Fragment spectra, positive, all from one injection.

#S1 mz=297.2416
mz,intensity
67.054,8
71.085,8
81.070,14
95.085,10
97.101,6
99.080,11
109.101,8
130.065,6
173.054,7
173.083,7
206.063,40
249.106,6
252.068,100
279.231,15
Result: The ion is C18H33O3+. This scan alone may not settle the call. Much of the strong signal is not assigned to this ion. Elutes at 1.1 min.

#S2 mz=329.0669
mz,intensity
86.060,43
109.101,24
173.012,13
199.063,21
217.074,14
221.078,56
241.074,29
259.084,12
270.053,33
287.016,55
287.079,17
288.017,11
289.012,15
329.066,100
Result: Low-mass fragments fit 109.101 C8H13+, 86.060 C4H8NO+. Elutes at 1.1 min.

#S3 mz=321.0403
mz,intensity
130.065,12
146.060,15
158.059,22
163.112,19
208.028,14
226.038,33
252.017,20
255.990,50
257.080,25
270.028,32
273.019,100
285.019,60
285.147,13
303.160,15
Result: [M+H]+ of C12H14Cl2N2O4; a weak lead is NC(=O)c1ccc(C(O)C(CO)NC(=O)C(Cl)Cl)cc1 or something close to it. (p = 0.51). Elutes at 1.1 min.
Peak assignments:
- 285.019 C12H11Cl2N2O2+ (loss of 2 H2O)
- 273.019 C11H11Cl2N2O2+ (loss of CH4O2)
- 252.017 C9H12Cl2NO3+ (loss of C3H3NO)
- 226.038 C11H11ClO3+•
- 208.028 C8H12Cl2NO+
- 163.112 C11H15O+
- 158.059 C10H8NO+
- 146.060 C9H8NO+
- 130.065 C9H8N+
Ranked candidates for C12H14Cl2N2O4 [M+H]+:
- NC(=O)c1ccc(C(O)C(CO)NC(=O)C(Cl)Cl)cc1, p=0.41
- not listed, p=0.59

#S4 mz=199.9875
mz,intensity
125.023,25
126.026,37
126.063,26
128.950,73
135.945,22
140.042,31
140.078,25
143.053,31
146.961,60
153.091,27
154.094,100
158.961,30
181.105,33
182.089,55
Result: Likely iron adduct ion: FeC5H8N2O3+. This scan alone may not settle the call. (p = 0.92). Elutes at 1.1 min.

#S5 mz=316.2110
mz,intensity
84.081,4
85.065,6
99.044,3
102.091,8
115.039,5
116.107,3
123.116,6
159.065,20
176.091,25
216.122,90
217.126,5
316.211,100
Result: Tentatively COC(=O)CCC(=O)OCCN1C(C)(C)CC(O)CC1(C)C (C16H29NO5, [M+H]+). (p = 0.66). Elutes at 1.1 min.
Peak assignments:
- 316.211 C16H30NO5+ precursor
- 216.122 C10H18NO4+
- 176.091 C7H14NO4+
- 159.065 C7H11O4+
- 123.116 C9H15+
- 115.039 C5H7O3+
- 102.091 C5H12NO+
- 85.065 C5H9O+
- 84.081 C5H10N+
Ranked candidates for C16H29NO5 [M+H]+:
- COC(=O)CCC(=O)OCCN1C(C)(C)CC(O)CC1(C)C, p=0.66
- C=C(CC(=O)OC)OOCCN1C(C)(C)CC(O)CC1(C)C, p=0.06
- COC(=O)CCC(=O)OCCN1C(C)(C)CCC(O)C1(C)C, p=0.03
- not listed, p=0.25

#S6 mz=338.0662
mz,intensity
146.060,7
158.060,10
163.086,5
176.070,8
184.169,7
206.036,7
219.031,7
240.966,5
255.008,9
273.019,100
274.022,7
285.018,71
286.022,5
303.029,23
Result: Ion C12H18Cl2N3O4+, likely [M+NH4]+ of C12H14Cl2N2O4; structure open. Likely class: Benzene and substituted derivatives. (p = 0.86). Elutes at 1.1 min.
Peak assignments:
- 303.029 C12H13Cl2N2O3+ (loss of H2O + NH3)
- 285.018 C12H11Cl2N2O2+ (loss of 2 H2O + NH3)
- 273.019 C11H11Cl2N2O2+ (loss of CH7NO2)
- 255.008 C11H9Cl2N2O+ (loss of CH9NO3)
- 219.031 C11H8ClN2O+
- 206.036 C11H9ClNO+
- 176.070 C10H10NO2+
- 163.086 C9H11N2O+
- 158.060 C10H8NO+
- 146.060 C9H8NO+
Ranked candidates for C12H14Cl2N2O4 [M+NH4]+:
- NC(=O)c1ccc(C(O)C(CO)NC(=O)C(Cl)Cl)cc1, p=0.18
- O=CNc1ccc(C(O)C(CO)NC(=O)C(Cl)Cl)cc1 (in silico), p=0.12
- not listed, p=0.70

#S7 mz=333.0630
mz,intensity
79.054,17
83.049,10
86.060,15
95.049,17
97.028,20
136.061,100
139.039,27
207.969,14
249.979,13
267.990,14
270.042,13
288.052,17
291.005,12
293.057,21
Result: Low-mass fragments fit 139.039 C7H7O3+, 97.028 C5H5O2+, 95.049 C6H7O+, 86.060 C4H8NO+, 83.049 C5H7O+, 79.054 C6H7+. Elutes at 1.1 min.

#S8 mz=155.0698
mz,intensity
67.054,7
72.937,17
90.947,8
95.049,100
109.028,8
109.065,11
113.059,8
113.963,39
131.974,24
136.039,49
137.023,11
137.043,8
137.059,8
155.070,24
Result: The ion is C8H11O3+. Much of the strong signal is not assigned to this ion. Elutes at 1.1 min.

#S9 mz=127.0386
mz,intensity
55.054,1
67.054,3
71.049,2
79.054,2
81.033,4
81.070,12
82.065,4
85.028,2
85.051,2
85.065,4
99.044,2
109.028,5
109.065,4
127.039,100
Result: The ion is C6H7O3+. Elutes at 1.1 min.

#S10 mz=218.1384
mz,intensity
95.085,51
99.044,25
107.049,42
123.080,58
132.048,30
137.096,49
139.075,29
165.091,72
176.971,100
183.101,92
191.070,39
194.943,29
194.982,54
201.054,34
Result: Ion C10H20NO4+, likely [M+NH4]+ of C10H16O4; structure open. (p = 0.96). Elutes at 1.1 min.
Peak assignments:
- 183.101 C10H15O3+ (loss of H2O + NH3)
- 165.091 C10H13O2+ (loss of 2 H2O + NH3)
- 139.075 C8H11O2+ (loss of C2H9NO2)
- 137.096 C9H13O+ (loss of CH7NO3)
- 123.080 C8H11O+ (loss of C2H9NO3)
- 107.049 C7H7O+
- 99.044 C5H7O2+
- 95.085 C7H11+

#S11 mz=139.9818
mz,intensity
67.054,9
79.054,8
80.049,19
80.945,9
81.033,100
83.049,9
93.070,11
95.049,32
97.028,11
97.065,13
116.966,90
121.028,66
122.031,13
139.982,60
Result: No confident match or formula. Elutes at 1.1 min.

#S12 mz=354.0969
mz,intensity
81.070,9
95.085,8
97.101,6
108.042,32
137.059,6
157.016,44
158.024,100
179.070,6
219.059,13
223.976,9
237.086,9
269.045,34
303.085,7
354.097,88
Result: Low-mass fragments fit 97.101 C7H13+, 95.085 C7H11+, 81.070 C6H9+. Elutes at 1.1 min.

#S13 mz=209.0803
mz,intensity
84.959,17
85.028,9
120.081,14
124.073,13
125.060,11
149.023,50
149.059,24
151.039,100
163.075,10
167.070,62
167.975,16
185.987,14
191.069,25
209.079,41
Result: Tentative formulas, best first: C11H13O4+, score 0.96. If C11H13O4+: fragments: 191.069 C11H11O3+, 167.070 C9H11O3+, 163.075 C10H11O2+, 151.039 C8H7O3+, 149.059 C9H9O2+, 149.023 C8H5O3+, 125.060 C7H9O2+, 85.028 C4H5O2+. Losses from the precursor: H2O to 191.069, C2H2O to 167.070, C2H4O2 to 149.059. Elutes at 1.2 min.

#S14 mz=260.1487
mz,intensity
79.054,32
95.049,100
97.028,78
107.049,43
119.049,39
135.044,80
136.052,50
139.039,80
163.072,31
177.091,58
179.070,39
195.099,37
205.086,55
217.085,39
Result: Ion formula probably C12H22NO5+. The call may need more than this one scan. (p = 0.59). Elutes at 1.2 min.
Peak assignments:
- 179.070 C10H11O3+ (loss of C2H11NO2)
- 177.091 C11H13O2+ (loss of CH9NO3)
- 139.039 C7H7O3+
- 136.052 C8H8O2+•
- 135.044 C8H7O2+
- 119.049 C8H7O+
- 107.049 C7H7O+
- 97.028 C5H5O2+
- 95.049 C6H7O+
- 79.054 C6H7+

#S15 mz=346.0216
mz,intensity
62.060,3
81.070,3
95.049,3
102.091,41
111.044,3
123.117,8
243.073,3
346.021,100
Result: Low-mass fragments fit 123.117 C9H15+, 111.044 C6H7O2+, 102.091 C5H12NO+, 95.049 C6H7O+, 81.070 C6H9+, 62.060 C2H8NO+. Elutes at 1.2 min.

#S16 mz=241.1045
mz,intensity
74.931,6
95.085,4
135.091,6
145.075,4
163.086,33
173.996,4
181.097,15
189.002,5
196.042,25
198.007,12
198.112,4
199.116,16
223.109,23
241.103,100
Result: Ion formula probably C10H18NaO5+. This scan alone may not settle the call. Much of the strong signal is not assigned to this ion. Elutes at 1.2 min.

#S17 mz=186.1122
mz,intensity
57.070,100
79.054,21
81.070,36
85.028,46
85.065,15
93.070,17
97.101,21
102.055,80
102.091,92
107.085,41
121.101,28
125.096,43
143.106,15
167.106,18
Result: Ion C9H16NO3+, likely [M+H]+ of C9H15NO3; structure open. (p = 0.80). Elutes at 1.2 min.
Peak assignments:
- 143.106 C8H15O2+ (loss of HNCO)
- 125.096 C8H13O+ (loss of CH3NO2)
- 107.085 C8H11+ (loss of CH5NO3)
- 102.091 C5H12NO+ (loss of C4H4O2)
- 102.055 C4H8NO2+ (loss of C5H8O)
- 97.101 C7H13+ (loss of C2H3NO3)
- 93.070 C7H9+ (loss of C2H7NO3)
- 85.065 C5H9O+
- 85.028 C4H5O2+
- 81.070 C6H9+
- 79.054 C6H7+
- 57.070 C4H9+
Ranked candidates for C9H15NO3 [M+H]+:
- CC(=O)CC(=O)NC(=O)CC(C)C (in silico), p=0.07
- 2-methyl-N-(3-oxobutanoyl)butanamide, CCC(C)C(=O)NC(=O)CC(C)=O, p=0.06
- N-(3-oxobutanoyl)pentanamide, CCCCC(=O)NC(=O)CC(C)=O, p=0.04
- not listed, p=0.83

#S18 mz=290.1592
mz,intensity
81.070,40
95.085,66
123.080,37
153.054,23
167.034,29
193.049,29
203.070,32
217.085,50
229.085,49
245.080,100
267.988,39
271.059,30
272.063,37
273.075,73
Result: The ion is C13H24NO6+. This scan alone may not settle the call. Much of the strong signal is not assigned to this ion. Elutes at 1.2 min.

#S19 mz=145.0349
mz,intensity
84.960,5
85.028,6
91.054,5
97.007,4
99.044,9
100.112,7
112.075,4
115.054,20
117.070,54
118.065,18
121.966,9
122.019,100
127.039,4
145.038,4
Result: Low-mass fragments fit 99.044 C5H7O2+, 85.028 C4H5O2+. Elutes at 1.2 min.

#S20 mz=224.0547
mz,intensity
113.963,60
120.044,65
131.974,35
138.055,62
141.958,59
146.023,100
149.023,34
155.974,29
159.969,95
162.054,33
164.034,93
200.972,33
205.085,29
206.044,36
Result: Tentatively 2-(2-carboxyacetamido)benzoic acid, O=C(O)CC(=O)Nc1ccccc1C(=O)O (C10H9NO5, [M+H]+). (p = 0.53). Elutes at 1.2 min.
Peak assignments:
- 206.044 C10H8NO4+ (loss of H2O)
- 164.034 C8H6NO3+ (loss of C2H4O2)
- 162.054 C9H8NO2+ (loss of CH2O3)
- 149.023 C8H5O3+ (loss of C2H5NO2)
- 138.055 C7H8NO2+ (loss of C3H2O3)
- 120.044 C7H6NO+
Ranked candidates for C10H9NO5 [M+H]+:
- 2-(2-carboxyacetamido)benzoic acid, O=C(O)CC(=O)Nc1ccccc1C(=O)O, p=0.53
- not listed, p=0.47

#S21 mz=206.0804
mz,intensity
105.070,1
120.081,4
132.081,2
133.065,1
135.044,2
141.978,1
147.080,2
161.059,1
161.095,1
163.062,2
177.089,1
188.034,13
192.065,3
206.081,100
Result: The ion is C11H12NO3+. (p = 0.99). Elutes at 1.2 min.
Peak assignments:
- 206.081 C11H12NO3+ precursor
- 192.065 C10H10NO3+ (loss of CH2)
- 163.062 C9H9NO2+•
- 161.059 C10H9O2+ (loss of CH3NO)
- 147.080 C10H11O+ (loss of CHNO2)
- 135.044 C8H7O2+ (loss of C3H5NO)
- 133.065 C9H9O+ (loss of C2H3NO2)
- 132.081 C9H10N+ (loss of C2H2O3)
- 120.081 C8H10N+ (loss of C3H2O3)
- 105.070 C8H9+

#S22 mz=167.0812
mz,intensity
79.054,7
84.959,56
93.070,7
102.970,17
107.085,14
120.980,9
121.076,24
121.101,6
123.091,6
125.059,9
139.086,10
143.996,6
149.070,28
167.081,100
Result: Ion C8H11N2O2+, likely [M+H]+ of C8H10N2O2; structure open. Elutes at 1.3 min.

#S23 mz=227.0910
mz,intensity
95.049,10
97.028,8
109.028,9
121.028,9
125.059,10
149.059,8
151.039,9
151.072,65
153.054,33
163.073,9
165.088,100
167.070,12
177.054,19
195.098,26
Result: Ion C11H15O5+, likely [M+H]+ of C11H14O5; structure open. Much of the strong signal is not assigned to this ion. Elutes at 1.3 min.

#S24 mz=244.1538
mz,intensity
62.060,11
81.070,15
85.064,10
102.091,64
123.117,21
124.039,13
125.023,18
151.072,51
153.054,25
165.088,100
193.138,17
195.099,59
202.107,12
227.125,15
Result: The ion is C12H22NO4+. This scan alone may not settle the call. Much of the strong signal is not assigned to this ion. Elutes at 1.3 min.

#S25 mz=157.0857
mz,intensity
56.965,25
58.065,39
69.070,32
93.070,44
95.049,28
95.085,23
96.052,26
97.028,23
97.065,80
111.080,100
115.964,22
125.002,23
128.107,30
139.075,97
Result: Losses from the precursor: H2O to 139.075, CH2O2 to 111.080, C2H4O2 to 97.065, CH2O2 + H2O to 93.070. Low-mass fragments fit 139.075 C8H11O2+, 111.080 C7H11O+, 97.065 C6H9O+, 97.028 C5H5O2+, 95.085 C7H11+, 95.049 C6H7O+, 93.070 C7H9+, 69.070 C5H9+. Elutes at 1.3 min.

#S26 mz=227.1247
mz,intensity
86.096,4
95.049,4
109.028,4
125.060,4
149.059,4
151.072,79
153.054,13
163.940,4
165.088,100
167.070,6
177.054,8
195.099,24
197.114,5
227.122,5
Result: Losses from the precursor: CH4O to 195.099. Low-mass fragments fit 153.054 C8H9O3+. Elutes at 1.3 min.

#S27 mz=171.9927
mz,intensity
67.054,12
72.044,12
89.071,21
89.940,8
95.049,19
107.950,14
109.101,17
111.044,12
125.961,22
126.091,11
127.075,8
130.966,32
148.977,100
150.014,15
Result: Likely inorganic or metal-containing ion. (p = 0.80). Elutes at 1.3 min.

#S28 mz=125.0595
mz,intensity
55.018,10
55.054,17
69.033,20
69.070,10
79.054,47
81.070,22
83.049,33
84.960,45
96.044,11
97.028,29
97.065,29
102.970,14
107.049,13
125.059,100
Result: Ion C7H9O2+, likely [M+H]+ of C7H8O2; structure open. (p = 0.77). Elutes at 1.3 min.
Peak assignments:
- 125.059 C7H9O2+ precursor
- 107.049 C7H7O+ (loss of H2O)
- 97.065 C6H9O+ (loss of CO)
- 97.028 C5H5O2+ (loss of C2H4)
- 83.049 C5H7O+ (loss of C2H2O)
- 81.070 C6H9+ (loss of CO2)
- 79.054 C6H7+ (loss of CH2O2)
- 69.070 C5H9+ (loss of C2O2)
- 69.033 C4H5O+ (loss of C3H4O)
- 55.054 C4H7+ (loss of C3H2O2)
- 55.018 C3H3O+ (loss of C4H6O)
Ranked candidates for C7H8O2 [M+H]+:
- Methylhydroquinone, Cc1cc(O)ccc1O, p=0.05
- Gastrodigenin, OCc1ccc(O)cc1, p=0.04
- 3-hydroxybenzyl alcohol, OCc1cccc(O)c1, p=0.04
- not listed, p=0.87

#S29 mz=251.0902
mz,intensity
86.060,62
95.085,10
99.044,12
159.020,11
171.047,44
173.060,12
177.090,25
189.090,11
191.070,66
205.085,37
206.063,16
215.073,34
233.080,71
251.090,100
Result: The ion is C13H15O5+. This scan alone may not settle the call. (p = 0.92). Elutes at 1.3 min.
Peak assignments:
- 251.090 C13H15O5+ precursor
- 233.080 C13H13O4+ (loss of H2O)
- 205.085 C12H13O3+ (loss of CH2O2)
- 191.070 C11H11O3+ (loss of C2H4O2)
- 189.090 C12H13O2+ (loss of CH2O3)
- 177.090 C11H13O2+ (loss of C2H2O3)
- 173.060 C11H9O2+ (loss of C2H6O3)
- 99.044 C5H7O2+
- 95.085 C7H11+

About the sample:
Organism or sample type: Alternaria
Acquired on: Q Exactive
This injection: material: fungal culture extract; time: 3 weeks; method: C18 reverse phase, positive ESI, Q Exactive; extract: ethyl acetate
Study: Chemical and Genetic Fungal Diversity
Keywords: LCMS, ALTERNARIA
